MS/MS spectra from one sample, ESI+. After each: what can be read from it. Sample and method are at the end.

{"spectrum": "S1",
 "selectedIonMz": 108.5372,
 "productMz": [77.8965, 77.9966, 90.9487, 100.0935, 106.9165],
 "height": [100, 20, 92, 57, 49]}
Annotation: Reads as inorganic or metal-containing ion. Confidence 0.65. Observed at 1.9 min.

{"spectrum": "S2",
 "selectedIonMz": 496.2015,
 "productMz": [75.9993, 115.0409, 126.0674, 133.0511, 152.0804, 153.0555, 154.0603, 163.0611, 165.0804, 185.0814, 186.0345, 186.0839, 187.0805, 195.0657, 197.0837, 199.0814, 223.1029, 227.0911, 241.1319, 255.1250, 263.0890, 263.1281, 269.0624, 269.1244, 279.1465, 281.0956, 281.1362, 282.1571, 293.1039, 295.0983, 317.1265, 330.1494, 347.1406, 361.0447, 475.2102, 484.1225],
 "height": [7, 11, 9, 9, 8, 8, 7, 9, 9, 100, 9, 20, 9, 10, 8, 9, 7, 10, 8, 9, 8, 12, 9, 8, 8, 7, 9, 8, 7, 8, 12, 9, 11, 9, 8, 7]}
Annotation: Tentatively COc1cc(OC2OC(COC3OCC(O)C(O)C3O)C(O)C(O)C2O)cc(OC)c1OC or a related isomer (C20H30O13, [M+NH4]+). Confidence 0.58. Observed at 2.3 min.
Peak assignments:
153.0555 C8H9O3+
185.0814 C9H13O4+
195.0657 C10H11O4+
199.0814 C6H15O7+
227.0911 C11H15O5+
263.1281 C15H19O4+
317.1265 C17H19NO5+•

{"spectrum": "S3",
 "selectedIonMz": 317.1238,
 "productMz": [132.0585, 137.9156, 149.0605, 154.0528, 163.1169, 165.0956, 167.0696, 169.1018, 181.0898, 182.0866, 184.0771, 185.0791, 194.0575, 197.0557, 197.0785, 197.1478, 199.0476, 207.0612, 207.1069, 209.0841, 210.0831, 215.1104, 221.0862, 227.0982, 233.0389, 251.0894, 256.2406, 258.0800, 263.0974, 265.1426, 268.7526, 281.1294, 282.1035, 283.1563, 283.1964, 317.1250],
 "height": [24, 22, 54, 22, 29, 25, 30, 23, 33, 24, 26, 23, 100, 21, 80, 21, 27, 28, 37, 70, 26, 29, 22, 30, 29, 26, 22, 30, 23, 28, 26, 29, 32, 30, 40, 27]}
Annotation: Ion formula probably C14H21O8+. A better scan would help confirm this. Much of the strong signal is not assigned to this ion. Observed at 2.4 min.

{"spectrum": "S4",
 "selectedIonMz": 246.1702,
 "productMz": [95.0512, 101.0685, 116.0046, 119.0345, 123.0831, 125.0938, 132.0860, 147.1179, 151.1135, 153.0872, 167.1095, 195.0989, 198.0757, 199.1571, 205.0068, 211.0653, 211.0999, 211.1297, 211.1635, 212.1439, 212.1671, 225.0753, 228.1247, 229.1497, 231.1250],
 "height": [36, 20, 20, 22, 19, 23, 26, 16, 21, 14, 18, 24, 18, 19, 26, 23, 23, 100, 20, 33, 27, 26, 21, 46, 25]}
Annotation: Ion formula probably C12H24NO4+. Much of the strong signal is not assigned to this ion. Observed at 2.5 min.

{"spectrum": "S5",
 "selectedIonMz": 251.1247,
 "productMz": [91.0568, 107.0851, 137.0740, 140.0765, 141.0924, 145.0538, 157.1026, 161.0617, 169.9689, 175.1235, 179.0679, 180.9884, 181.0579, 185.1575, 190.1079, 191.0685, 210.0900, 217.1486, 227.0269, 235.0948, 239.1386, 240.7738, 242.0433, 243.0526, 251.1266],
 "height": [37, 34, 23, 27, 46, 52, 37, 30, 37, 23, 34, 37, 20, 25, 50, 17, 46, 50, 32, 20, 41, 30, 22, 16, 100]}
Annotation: Ion formula probably C12H20NaO4+. Another ion of the same compound would help confirm this. Much of the strong signal is not assigned to this ion. Observed at 2.5 min.

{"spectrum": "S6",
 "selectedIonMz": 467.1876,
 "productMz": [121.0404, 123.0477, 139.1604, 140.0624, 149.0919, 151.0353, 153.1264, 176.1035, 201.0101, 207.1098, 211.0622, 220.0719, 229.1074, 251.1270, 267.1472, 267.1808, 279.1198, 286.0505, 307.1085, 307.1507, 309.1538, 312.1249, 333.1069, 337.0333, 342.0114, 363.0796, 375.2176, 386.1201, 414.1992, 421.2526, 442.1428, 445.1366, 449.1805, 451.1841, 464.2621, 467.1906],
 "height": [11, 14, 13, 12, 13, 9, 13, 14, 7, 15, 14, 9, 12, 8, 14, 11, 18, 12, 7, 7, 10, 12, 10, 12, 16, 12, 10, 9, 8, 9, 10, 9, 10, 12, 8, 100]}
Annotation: Ion formula probably C21H32NaO10+. Another ion of the same compound would help confirm this. Observed at 2.6 min.

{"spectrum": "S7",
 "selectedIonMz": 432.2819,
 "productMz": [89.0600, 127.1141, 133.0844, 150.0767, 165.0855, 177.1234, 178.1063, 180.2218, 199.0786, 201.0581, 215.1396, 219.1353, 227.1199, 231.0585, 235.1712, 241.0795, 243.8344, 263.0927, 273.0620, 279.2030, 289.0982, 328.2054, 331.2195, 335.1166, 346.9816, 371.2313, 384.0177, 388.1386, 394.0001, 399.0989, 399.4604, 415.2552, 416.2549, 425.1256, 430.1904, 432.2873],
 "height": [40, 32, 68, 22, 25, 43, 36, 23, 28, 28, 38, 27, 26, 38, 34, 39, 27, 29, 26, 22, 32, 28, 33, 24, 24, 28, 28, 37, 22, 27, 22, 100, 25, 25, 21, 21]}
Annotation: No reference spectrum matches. No confident formula. Precursor loses NH3 to 415.2552. By mass alone: 89.0600 C4H9O2+. Often a marker: 89.0600 (polyethylene glycol unit); isomers are possible. Observed at 2.6 min.

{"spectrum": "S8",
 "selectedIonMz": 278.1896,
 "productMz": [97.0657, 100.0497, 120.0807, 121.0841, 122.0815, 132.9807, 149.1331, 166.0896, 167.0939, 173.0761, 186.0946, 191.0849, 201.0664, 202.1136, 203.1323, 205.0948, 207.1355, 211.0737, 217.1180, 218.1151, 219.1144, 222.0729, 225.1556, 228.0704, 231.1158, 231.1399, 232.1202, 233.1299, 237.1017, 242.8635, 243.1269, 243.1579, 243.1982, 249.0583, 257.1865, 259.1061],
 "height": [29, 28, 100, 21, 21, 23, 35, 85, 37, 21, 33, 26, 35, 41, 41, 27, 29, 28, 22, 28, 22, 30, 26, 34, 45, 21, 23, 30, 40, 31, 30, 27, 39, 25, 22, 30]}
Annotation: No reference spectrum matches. No confident formula. By mass alone: 149.1331 C11H17+, 120.0807 C8H10N+. Often a marker: 120.0807 (phenylalanine immonium); isomers are possible. Observed at 2.7 min.

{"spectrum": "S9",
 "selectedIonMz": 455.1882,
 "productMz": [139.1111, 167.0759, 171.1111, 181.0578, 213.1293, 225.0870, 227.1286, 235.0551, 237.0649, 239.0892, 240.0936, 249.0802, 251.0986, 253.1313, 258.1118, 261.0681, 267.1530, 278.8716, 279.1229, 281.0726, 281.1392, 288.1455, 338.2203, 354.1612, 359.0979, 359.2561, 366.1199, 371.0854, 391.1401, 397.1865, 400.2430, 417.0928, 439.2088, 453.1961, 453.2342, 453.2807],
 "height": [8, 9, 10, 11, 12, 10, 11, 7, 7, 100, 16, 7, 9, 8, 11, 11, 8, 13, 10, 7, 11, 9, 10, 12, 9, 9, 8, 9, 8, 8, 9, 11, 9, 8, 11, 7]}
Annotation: Ion formula probably C20H32NaO10+. A better scan would help confirm this. Observed at 2.8 min.

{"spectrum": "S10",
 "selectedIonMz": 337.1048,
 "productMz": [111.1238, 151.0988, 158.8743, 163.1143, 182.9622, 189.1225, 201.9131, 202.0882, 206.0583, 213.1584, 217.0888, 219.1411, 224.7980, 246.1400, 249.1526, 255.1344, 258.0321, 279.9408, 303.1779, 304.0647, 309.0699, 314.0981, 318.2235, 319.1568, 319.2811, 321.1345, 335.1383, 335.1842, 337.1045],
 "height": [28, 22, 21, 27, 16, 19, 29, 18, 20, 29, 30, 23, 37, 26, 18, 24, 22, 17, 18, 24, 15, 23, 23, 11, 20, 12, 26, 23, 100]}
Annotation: Ion formula probably C18H18NaO5+. Another ion of the same compound would help confirm this. Much of the strong signal is not assigned to this ion. Observed at 2.9 min.

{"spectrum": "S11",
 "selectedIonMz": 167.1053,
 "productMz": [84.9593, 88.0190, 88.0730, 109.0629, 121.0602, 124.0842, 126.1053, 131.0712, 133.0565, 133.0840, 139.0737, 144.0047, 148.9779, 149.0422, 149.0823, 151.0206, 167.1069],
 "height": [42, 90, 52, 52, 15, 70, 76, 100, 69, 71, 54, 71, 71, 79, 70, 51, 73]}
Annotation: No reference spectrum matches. No confident formula. Precursor loses C2H4 to 139.0737. Observed at 2.9 min.

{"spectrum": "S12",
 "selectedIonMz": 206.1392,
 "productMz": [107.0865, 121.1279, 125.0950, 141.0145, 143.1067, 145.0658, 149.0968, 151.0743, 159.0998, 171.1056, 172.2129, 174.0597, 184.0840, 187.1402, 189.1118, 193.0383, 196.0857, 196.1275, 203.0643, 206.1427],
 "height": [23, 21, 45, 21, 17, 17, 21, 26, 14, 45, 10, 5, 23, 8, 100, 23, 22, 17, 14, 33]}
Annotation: Ion formula C9H20NO4+; adduct and structure open. Observed at 3.2 min.

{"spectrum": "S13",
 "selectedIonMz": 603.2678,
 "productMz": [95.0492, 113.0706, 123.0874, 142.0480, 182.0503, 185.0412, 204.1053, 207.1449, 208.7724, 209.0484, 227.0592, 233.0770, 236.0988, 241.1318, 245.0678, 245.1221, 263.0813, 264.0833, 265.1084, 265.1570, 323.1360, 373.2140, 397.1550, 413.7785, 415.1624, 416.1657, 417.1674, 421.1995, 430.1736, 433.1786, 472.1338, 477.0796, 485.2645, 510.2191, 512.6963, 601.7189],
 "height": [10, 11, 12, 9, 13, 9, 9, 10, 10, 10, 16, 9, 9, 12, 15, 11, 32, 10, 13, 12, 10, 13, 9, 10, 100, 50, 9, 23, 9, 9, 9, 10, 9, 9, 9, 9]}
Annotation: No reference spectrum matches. No confident formula. By mass alone: 113.0706 C5H9N2O+, 95.0492 C6H7O+. Observed at 3.2 min.

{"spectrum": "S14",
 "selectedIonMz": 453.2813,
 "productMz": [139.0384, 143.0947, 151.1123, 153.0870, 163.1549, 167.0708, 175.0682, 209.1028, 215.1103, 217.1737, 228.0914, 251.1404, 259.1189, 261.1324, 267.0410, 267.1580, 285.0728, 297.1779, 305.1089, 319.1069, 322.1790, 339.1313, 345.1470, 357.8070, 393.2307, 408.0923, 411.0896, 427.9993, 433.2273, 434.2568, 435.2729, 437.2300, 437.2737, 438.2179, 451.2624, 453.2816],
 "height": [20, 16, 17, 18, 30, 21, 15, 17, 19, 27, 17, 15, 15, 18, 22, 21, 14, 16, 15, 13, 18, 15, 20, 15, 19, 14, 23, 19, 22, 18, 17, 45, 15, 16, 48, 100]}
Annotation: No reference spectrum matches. No confident formula. By mass alone: 167.0708 C9H11O3+, 163.1549 C6H19N4O+, 151.1123 C10H15O+. Observed at 3.6 min.

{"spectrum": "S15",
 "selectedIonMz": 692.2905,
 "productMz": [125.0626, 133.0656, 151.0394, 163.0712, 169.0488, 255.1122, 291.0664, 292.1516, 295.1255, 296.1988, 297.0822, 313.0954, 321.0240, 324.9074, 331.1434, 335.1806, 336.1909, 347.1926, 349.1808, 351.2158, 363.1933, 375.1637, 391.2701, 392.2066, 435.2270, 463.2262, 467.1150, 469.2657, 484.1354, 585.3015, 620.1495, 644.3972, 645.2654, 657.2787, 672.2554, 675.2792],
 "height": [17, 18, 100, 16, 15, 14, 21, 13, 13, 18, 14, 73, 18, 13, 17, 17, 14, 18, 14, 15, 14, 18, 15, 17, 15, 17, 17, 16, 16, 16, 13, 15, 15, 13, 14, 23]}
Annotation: Ion formula probably C34H46NO14+. Another ion of the same compound would help confirm this. Confidence 0.62. Observed at 3.6 min.
Peak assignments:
133.0656 C9H9O+
151.0394 C8H7O3+
169.0488 C8H9O4+
291.0664 C18H11O4+
296.1988 C17H28O4+•
297.0822 C10H17O10+
313.0954 C17H15NO5+•
321.0240 C14H9O9+
335.1806 C26H23+
349.1808 C23H25O3+
351.2158 C20H31O5+
375.1637 C17H27O9+
391.2701 C20H39O7+
392.2066 C21H30NO6+
435.2270 C23H33NO7+•
463.2262 C32H31O3+
484.1354 C25H24O10+•
657.2787 C34H43NO12+•

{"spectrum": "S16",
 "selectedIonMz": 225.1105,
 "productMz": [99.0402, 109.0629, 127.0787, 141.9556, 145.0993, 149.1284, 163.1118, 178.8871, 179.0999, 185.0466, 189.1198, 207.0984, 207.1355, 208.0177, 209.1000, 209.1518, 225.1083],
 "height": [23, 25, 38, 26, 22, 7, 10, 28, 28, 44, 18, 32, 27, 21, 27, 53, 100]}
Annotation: Ion formula probably C10H18NaO4+. A better scan would help confirm this. Much of the strong signal is not assigned to this ion. Observed at 3.6 min.

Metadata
Species: Homo sapiens
Acquired on: maXis
Clinical group: healthy
Method: C18 reverse phase, ESI positive, maXis
Extract: ethanol-water (1:1)
Material: skin swab
Project: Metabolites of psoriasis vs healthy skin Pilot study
